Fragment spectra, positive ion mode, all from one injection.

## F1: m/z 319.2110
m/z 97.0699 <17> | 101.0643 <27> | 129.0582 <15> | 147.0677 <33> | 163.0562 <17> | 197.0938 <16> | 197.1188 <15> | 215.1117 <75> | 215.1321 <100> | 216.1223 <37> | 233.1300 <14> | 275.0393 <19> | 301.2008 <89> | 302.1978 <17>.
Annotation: Ion formula C16H31O6+; adduct and structure open. This scan alone may not settle the call. Some main peaks are unassigned, so the spectrum may be mixed. Elutes at 244 s.

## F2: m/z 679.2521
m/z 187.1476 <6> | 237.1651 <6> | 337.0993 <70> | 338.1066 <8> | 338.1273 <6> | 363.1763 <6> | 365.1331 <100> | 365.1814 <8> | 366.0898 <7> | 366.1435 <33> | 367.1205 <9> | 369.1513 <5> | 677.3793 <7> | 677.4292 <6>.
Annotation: Formula candidates: C40H39O10+ (score 0.28, explains 82%). Elutes at 276 s.

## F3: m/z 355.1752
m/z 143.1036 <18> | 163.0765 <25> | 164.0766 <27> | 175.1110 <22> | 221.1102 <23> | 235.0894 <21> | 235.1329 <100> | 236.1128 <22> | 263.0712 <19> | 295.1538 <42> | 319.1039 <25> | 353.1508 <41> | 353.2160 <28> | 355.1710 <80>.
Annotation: Losses from the precursor: C2H4O2 to 295.1538, C6H12O6 to 175.1110. Elutes at 253 s.

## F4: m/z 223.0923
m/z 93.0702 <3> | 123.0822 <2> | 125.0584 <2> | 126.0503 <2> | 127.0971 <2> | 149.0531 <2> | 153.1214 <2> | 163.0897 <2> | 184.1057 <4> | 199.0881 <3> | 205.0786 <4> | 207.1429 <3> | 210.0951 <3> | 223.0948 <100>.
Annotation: Tentative composition C10H16NaO4+. This ion alone may not settle the call. Elutes at 199 s.

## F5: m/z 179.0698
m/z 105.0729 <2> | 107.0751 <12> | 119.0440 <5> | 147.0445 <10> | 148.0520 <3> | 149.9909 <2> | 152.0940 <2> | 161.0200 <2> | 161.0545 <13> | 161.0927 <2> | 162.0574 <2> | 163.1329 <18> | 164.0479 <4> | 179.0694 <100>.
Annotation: C10H11O3+; most likely C10H10O3 as [M+H]+. No structure assigned. Elutes at 179 s.

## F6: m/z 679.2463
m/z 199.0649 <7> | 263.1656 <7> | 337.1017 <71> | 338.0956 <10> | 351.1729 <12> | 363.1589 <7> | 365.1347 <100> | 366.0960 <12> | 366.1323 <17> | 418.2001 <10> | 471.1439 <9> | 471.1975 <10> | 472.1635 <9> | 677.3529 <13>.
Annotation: Not annotated. Elutes at 254 s.

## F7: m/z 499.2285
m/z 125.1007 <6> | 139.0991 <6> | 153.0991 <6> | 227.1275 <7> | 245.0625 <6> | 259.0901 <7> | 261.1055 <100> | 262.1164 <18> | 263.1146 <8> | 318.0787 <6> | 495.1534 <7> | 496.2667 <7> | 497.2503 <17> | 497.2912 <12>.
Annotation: Tentative composition C26H36NaO8+. This ion alone may not settle the call. Some main peaks are unassigned, so the spectrum may be mixed. Elutes at 281 s.

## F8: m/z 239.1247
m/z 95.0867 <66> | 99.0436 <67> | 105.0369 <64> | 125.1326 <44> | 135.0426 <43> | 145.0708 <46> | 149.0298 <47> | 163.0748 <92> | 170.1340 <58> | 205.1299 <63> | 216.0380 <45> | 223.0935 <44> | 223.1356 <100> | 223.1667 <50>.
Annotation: By mass alone: 125.1326 C9H17+, 95.0867 C7H11+. Elutes at 154 s.

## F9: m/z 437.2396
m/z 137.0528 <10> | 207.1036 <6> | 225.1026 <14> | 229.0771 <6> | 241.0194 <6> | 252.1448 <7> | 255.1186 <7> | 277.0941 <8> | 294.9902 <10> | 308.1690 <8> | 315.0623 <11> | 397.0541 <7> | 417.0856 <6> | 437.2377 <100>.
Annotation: Tentative composition C18H38NaO10+. This ion alone may not settle the call. Elutes at 154 s.

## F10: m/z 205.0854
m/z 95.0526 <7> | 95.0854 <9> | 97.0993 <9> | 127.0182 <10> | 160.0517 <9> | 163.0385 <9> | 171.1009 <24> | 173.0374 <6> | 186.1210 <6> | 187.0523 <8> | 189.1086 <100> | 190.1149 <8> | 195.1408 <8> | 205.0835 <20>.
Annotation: Ion formula C12H13O3+; adduct and structure open. This scan alone may not settle the call. Some main peaks are unassigned, so the spectrum may be mixed. Elutes at 183 s.

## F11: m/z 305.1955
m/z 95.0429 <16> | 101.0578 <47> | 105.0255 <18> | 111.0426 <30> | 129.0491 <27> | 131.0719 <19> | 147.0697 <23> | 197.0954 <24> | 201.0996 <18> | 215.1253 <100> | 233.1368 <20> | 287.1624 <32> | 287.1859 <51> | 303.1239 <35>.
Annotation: Ion formula C15H29O6+; adduct and structure open. This scan alone may not settle the call. Some main peaks are unassigned, so the spectrum may be mixed. Elutes at 218 s.

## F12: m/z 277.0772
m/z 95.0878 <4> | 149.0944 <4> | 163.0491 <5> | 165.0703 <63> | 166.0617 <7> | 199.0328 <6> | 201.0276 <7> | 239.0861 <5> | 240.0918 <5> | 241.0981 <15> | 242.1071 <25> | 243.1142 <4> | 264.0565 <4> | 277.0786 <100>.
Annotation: Tentative composition C19H14Cl+. This scan alone may not settle the call. Estimated probability 0.78. Elutes at 259 s.
Structure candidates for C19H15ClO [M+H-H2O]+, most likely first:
0.30 (2-Chlorophenyl)diphenylmethanol, OC(c1ccccc1)(c1ccccc1)c1ccccc1Cl
0.70 something else

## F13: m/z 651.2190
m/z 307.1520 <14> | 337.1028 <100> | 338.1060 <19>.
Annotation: Ion formula C36H36NaO10+; adduct and structure open. This scan alone may not settle the call. Estimated probability 0.93. Elutes at 185 s.

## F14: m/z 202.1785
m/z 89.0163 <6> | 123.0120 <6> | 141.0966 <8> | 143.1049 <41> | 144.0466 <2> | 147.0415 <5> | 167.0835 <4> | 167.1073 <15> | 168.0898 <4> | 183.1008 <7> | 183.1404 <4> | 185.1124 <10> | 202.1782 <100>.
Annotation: Ion formula C11H24NO2+; adduct and structure open. This scan alone may not settle the call. Elutes at 160 s.

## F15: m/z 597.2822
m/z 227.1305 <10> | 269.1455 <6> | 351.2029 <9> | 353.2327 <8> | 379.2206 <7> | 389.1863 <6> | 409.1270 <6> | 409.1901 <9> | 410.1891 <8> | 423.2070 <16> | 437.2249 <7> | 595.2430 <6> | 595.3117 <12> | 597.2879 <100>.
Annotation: Tentative composition C28H46NaO12+. This ion alone may not settle the call. Elutes at 289 s.

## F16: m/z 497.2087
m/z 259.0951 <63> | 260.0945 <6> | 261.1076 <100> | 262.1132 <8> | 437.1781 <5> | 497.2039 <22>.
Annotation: Formula candidates: C27H33N2O5S+ (score 0.11, explains 84%). Elutes at 255 s.

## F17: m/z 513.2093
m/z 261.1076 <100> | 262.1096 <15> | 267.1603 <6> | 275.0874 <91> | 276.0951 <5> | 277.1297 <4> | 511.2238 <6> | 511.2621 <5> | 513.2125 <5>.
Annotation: C26H34NaO9+; most likely C26H34O9 as [M+Na]+. No structure assigned. Estimated probability 0.84. Elutes at 250 s.

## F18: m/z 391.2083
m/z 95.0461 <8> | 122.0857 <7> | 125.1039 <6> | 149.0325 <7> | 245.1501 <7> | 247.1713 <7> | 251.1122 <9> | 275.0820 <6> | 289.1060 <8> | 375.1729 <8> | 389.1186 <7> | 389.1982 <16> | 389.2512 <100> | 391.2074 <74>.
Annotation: Tentative composition C20H32NaO6+. The call may need more than this one scan. Some main peaks are unassigned, so the spectrum may be mixed. Elutes at 217 s.

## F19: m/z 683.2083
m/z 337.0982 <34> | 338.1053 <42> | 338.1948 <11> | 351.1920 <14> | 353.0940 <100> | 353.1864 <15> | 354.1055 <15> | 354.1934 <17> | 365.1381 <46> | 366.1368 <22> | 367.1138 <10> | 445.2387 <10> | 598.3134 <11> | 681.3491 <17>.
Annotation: Tentative composition C36H36NaO12+. Estimated probability 0.54. Elutes at 280 s.

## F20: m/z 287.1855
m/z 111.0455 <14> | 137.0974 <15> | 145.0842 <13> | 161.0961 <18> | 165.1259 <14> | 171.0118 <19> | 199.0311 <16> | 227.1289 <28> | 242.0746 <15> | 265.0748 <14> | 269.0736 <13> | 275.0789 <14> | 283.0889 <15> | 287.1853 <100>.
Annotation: Tentative composition C15H27O5+. This ion alone may not settle the call. Elutes at 217 s.

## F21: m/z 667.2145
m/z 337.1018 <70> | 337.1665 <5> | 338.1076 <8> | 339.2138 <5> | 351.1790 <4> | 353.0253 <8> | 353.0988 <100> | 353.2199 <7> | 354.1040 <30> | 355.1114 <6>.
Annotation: Formula candidates: C38H35O11+ (score 0.28, explains 86%). Elutes at 274 s.

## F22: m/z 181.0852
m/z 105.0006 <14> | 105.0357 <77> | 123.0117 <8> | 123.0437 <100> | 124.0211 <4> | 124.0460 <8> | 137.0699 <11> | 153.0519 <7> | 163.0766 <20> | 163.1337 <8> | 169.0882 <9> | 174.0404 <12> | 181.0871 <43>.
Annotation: C10H13O3+; most likely C10H12O3 as [M+H]+. No structure assigned. This scan alone may not settle the call. Estimated probability 0.88. Elutes at 208 s.
Structure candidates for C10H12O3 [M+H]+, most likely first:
0.06 3-hydroxypropyl benzoate, O=C(OCCCO)c1ccccc1
0.06 2-hydroxypropyl benzoate, CC(O)COC(=O)c1ccccc1
0.03 1-hydroxypropan-2-yl benzoate, CC(CO)OC(=O)c1ccccc1
0.85 something else

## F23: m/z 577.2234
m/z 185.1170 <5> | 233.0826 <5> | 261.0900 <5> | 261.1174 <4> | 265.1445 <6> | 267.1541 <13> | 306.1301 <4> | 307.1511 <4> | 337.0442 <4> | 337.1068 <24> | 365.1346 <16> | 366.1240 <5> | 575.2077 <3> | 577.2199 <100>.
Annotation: Tentative composition C27H38NaO12+. This ion alone may not settle the call. Estimated probability 0.71. Elutes at 178 s.

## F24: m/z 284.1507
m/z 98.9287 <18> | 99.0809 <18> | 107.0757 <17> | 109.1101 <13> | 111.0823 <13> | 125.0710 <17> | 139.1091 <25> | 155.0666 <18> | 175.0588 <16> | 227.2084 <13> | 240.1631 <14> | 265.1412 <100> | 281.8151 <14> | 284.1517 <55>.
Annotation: Losses from the precursor: CO2 to 240.1631. By mass alone: 111.0823 C7H11O+. Elutes at 145 s.

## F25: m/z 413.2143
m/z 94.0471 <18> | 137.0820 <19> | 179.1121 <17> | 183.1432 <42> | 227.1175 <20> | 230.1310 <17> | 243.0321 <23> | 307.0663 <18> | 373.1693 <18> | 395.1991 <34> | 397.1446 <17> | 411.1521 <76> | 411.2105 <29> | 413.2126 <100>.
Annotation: Ion formula C19H34NaO8+; adduct and structure open. This ion alone may not settle the call. Some main peaks are unassigned, so the spectrum may be mixed. Elutes at 234 s.

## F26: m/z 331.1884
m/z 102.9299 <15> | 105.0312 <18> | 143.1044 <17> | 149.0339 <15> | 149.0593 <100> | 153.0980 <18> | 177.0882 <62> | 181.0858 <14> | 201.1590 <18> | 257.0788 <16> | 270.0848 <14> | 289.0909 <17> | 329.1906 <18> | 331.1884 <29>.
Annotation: Tentative composition C20H27O4+. This scan alone may not settle the call. Some main peaks are unassigned, so the spectrum may be mixed. Elutes at 257 s.

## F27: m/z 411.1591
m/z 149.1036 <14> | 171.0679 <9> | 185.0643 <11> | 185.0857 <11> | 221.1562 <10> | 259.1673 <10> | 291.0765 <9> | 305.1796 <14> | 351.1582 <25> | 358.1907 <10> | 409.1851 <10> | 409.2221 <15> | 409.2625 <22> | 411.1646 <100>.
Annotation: No confident match or formula. Elutes at 232 s.

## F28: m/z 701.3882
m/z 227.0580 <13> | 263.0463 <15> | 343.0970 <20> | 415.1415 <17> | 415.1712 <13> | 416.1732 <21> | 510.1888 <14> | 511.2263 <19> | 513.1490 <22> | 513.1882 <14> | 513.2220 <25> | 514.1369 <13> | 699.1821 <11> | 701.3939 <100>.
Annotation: Tentative composition C30H62NaO16+. This ion alone may not settle the call. Elutes at 183 s.

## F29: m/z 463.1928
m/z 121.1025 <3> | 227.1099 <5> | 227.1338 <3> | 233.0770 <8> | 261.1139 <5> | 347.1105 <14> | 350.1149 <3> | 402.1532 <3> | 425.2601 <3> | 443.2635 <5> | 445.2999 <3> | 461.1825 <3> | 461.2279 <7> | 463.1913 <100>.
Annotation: By mass alone: 121.1025 C9H13+. Elutes at 285 s.

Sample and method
Organism: Homo sapiens
MS platform: maXis
Method: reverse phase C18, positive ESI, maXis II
Material: skin swab
Treatment: decomposition of donor body outdoors
Extract: 80% methanol
Clinical group: deceased
Study: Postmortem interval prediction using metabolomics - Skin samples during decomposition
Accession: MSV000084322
